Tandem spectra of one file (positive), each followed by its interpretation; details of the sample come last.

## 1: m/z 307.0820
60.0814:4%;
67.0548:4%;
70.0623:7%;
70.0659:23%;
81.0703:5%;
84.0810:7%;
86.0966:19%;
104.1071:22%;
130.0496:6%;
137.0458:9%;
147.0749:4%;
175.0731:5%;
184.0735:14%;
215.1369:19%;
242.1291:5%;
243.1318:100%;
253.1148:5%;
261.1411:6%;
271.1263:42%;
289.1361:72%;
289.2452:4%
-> By mass alone: 104.1071 C5H14NO+, 86.0966 C5H12N+, 84.0810 C5H10N+, 70.0659 C4H8N+. Possible markers: 104.1071 (choline), 70.0659 (proline immonium). tR 3.0 min.

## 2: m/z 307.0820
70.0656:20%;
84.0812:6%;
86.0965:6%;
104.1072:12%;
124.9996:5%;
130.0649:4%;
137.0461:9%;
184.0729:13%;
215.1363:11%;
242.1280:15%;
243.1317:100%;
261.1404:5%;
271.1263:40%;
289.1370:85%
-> By mass alone: 104.1072 C5H14NO+, 86.0965 C5H12N+, 84.0812 C5H10N+, 70.0656 C4H8N+. Possible markers: 70.0656 (proline immonium). tR 3.1 min.

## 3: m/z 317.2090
55.0549:17% C4H7+;
67.0549:16% C5H7+;
70.0656:48% C4H8N+;
81.0339:40% C5H5O+;
81.0702:30% C6H9+;
82.0654:31% C5H8N+;
84.0446:49% C4H6NO+;
84.0813:100% C5H10N+;
91.0546:71% C7H7+;
95.0494:29% C6H7O+;
97.0285:41% C5H5O2+;
104.1072:13% C5H14NO+;
108.0809:16% C7H10N+;
128.0709:72% C6H10NO2+ (loss of C9H19NO3);
129.0658:14% C5H9N2O2+ (loss of C10H20O3);
130.0497:44% C5H8NO3+ (loss of C10H21NO2);
158.0960:15% C11H12N+ (loss of C4H17NO5);
170.1169:16% C9H16NO2+ (loss of C6H13NO3);
209.1165:18% C12H17O3+ (loss of C3H12N2O2);
253.1897:15% C14H25N2O2+ (loss of CH2O2 + H2O);
263.1273:14%;
317.2086:26% precursor
-> Best ion formula, uncertain: C15H29N2O5+. Confidence 0.64. tR 3.1 min.

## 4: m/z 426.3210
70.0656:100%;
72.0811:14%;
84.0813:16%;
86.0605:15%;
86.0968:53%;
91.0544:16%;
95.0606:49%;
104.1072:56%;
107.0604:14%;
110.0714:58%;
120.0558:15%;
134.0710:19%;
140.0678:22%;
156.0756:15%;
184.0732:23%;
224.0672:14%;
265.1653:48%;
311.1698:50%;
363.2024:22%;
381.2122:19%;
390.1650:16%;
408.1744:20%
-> By mass alone: 104.1072 C5H14NO+, 95.0606 C5H7N2+, 91.0544 C7H7+, 86.0968 C5H12N+, 86.0605 C4H8NO+, 84.0813 C5H10N+, 72.0811 C4H10N+, 70.0656 C4H8N+. Possible markers: 104.1072 (choline), 91.0544 (benzyl or tropylium), 84.0813 (lysine or pipecolate immonium). tR 3.0 min.

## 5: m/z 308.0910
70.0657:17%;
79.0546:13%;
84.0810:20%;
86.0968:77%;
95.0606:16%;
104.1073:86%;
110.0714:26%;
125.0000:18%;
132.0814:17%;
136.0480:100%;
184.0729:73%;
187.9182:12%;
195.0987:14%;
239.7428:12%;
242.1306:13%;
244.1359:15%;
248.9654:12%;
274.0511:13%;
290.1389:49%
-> By mass alone: 132.0814 C9H10N+, 104.1073 C5H14NO+, 95.0606 C5H7N2+, 86.0968 C5H12N+, 84.0810 C5H10N+, 79.0546 C6H7+, 70.0657 C4H8N+. Possible markers: 104.1073 (choline), 84.0810 (lysine or pipecolate immonium), 70.0657 (proline immonium). Tentative formulas, best first: C10H18N3O6S+ (70% of fragment height). tR 3.0 min.

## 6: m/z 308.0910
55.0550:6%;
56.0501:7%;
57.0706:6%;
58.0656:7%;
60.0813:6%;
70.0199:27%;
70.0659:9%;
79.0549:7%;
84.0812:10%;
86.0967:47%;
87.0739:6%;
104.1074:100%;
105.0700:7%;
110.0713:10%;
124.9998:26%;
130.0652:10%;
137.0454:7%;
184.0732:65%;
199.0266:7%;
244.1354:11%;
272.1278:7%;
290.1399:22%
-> By mass alone: 130.0652 C9H8N+, 105.0700 C8H9+, 104.1074 C5H14NO+, 86.0967 C5H12N+, 84.0812 C5H10N+, 79.0549 C6H7+, 70.0659 C4H8N+, 60.0813 C3H10N+, 58.0656 C3H8N+, 57.0706 C4H9+, 56.0501 C3H6N+, 55.0550 C4H7+. Possible markers: 104.1074 (choline). tR 3.1 min.

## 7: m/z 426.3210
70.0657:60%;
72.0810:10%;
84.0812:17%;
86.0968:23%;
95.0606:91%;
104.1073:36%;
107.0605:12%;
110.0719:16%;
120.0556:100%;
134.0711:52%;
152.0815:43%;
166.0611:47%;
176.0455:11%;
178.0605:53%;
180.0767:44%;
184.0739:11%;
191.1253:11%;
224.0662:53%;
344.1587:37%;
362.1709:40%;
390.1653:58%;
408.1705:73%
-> By mass alone: 104.1073 C5H14NO+, 95.0606 C5H7N2+, 86.0968 C5H12N+, 84.0812 C5H10N+, 72.0810 C4H10N+, 70.0657 C4H8N+. Possible markers: 104.1073 (choline), 84.0812 (lysine or pipecolate immonium), 70.0657 (proline immonium). tR 3.1 min.

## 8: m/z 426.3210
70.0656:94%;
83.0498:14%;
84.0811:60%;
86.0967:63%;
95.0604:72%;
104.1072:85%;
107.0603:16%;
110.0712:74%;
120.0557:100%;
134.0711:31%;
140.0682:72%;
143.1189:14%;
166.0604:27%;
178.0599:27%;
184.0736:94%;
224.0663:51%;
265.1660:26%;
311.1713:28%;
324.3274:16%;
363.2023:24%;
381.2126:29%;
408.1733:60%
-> By mass alone: 104.1072 C5H14NO+, 95.0604 C5H7N2+, 86.0967 C5H12N+, 84.0811 C5H10N+, 70.0656 C4H8N+. Possible markers: 104.1072 (choline), 84.0811 (lysine or pipecolate immonium), 70.0656 (proline immonium). tR 3.0 min.

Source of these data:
Species: Papio
MS platform: Q Exactive
Preparation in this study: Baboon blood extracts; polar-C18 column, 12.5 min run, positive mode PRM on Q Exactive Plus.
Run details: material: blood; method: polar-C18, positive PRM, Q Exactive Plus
Project: Massive UTEP BB Pos PRM 04192019
Accession: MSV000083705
